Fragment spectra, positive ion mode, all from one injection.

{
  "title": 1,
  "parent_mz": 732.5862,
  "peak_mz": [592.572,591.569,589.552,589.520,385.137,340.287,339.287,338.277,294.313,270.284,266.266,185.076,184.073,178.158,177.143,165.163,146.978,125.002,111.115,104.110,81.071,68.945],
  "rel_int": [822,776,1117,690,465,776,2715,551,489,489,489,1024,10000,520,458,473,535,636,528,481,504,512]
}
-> Tentative composition C41H83NO7P+. (p = 0.71). Observed at 132 s.
Assigned peaks: 591.569 C39H75O3+; 589.552 C39H73O3+; 589.520 C38H69O4+; 340.287 C20H38NO3+; 339.287 C21H39O3+; 165.163 C12H21+

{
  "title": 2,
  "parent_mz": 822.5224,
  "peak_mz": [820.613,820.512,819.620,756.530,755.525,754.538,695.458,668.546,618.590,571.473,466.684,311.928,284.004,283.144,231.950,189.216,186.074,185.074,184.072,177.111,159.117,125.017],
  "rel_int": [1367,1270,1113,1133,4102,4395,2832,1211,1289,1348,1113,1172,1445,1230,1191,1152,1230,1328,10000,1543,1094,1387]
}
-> Tentative composition C45H77NO10P+. The call may need more than this one scan. (p = 0.61). Observed at 194 s.
Assigned peaks: 755.525 C42H76O9P+ loss of C3HNO; 668.546 C39H74NO7+; 571.473 C37H63O4+; 283.144 C15H24O3P+; 231.950 C2H3NO10P+; 159.117 C12H15+

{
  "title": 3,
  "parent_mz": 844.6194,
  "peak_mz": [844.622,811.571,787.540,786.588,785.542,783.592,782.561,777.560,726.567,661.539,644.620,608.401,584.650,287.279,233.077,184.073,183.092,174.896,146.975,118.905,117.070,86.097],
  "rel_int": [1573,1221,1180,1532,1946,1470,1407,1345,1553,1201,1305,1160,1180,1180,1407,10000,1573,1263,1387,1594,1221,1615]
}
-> Unknown. Observed at 139 s.

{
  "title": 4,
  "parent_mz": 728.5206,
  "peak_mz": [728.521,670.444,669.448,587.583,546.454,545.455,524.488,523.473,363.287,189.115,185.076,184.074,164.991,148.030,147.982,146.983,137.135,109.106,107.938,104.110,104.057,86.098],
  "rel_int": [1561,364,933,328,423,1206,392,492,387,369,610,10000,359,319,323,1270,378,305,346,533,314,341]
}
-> Likely the lipid PC 32:3 (C40H74NO8P, [M+H]+). (p = 0.74). Observed at 224 s.
Assigned peaks: 728.521 precursor; 669.448 C37H66O8P+ loss of C3H9N; 546.454 C34H60NO4+; 545.455 C35H61O4+; 523.473 C33H63O4+

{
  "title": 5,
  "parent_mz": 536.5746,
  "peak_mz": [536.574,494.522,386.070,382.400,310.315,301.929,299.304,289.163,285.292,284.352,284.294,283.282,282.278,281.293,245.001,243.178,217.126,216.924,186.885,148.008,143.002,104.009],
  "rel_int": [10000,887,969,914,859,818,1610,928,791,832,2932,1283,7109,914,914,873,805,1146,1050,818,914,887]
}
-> Tentative composition C36H74NO+. Observed at 240 s.

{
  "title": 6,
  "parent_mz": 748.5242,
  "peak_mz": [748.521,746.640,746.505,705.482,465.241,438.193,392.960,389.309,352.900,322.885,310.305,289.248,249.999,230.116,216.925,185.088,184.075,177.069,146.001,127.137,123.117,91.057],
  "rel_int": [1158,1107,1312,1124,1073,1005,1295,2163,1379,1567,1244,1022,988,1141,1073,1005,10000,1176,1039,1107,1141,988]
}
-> Tentative composition C43H75NO7P+. (p = 0.74). Observed at 231 s.
Assigned peaks: 748.521 precursor; 705.482 C41H70O7P+ loss of C2H5N; 465.241 C25H38O6P+; 389.309 C28H39N+•; 177.069 C14H9+; 146.001 C4H5NO3P+; 123.117 C9H15+

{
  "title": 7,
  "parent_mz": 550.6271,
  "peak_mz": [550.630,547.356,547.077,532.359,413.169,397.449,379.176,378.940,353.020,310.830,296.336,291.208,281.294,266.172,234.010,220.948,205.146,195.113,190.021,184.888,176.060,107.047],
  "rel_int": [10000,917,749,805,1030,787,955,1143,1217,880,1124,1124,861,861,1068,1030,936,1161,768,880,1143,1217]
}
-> Tentative composition C38H80N+. Observed at 148 s.

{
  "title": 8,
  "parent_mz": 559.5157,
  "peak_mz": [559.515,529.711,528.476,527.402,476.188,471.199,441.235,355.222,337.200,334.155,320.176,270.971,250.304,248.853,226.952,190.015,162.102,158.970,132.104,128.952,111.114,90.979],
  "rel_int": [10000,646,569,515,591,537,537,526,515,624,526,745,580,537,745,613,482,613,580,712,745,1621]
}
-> Tentative composition C34H68N2NaO2+. This ion alone may not settle the call. Observed at 241 s.

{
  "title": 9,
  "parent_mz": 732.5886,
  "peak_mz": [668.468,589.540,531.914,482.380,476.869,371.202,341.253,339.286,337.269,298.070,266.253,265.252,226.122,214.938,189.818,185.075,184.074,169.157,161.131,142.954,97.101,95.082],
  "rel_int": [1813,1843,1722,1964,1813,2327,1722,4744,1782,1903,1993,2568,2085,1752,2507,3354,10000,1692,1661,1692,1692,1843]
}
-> Tentative composition C41H83NO7P+. Observed at 89 s.

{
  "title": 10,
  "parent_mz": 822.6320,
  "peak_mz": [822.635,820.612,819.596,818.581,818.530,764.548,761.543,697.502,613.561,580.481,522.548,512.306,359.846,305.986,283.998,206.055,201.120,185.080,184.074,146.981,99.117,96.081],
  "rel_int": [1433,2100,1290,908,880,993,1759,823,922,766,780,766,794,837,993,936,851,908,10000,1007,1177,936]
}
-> No annotation. Observed at 143 s.

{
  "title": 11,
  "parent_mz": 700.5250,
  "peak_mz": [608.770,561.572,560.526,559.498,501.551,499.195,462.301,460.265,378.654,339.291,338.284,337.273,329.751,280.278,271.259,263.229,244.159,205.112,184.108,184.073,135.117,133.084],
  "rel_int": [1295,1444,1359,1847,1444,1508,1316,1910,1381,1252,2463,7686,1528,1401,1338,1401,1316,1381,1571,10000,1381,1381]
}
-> Tentative composition C39H75NO7P+. (p = 0.57). Observed at 200 s.
Assigned peaks: 337.273 C21H37O3+; 135.117 C10H15+

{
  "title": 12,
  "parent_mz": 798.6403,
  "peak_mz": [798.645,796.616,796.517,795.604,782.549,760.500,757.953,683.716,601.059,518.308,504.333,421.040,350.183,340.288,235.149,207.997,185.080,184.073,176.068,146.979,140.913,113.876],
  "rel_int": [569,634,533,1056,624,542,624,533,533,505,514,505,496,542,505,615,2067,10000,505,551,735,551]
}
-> Likely formula C46H88NO7P ([M+H]+, ion C46H89NO7P+). (p = 0.74). Observed at 90 s.
Assigned peaks: 798.645 precursor; 235.149 C18H19+

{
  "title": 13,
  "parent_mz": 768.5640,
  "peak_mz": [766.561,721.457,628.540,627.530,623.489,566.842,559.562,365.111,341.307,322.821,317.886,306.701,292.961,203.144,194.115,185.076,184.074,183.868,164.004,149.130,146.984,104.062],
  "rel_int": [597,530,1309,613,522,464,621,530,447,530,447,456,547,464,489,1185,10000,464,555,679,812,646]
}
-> A weak lead: SM 37:6;O3, C42H75N2O7P, [M+NH4]+. (p = 0.57). Observed at 195 s.
Assigned peaks: 203.144 C14H19O+

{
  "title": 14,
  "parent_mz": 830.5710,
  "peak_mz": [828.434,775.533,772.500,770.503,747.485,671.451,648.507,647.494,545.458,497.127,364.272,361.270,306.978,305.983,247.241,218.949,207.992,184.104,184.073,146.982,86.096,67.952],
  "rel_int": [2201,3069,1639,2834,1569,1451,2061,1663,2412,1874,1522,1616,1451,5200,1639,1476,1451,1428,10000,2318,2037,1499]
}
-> Tentative composition C48H81NO8P+. Observed at 179 s.

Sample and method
Instrument: maXis
Method: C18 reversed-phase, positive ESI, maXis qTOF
Run type: blank
Title: Cross Sectional CF Sputum Samples
Tags: cystic fibrosis, sputum
Repository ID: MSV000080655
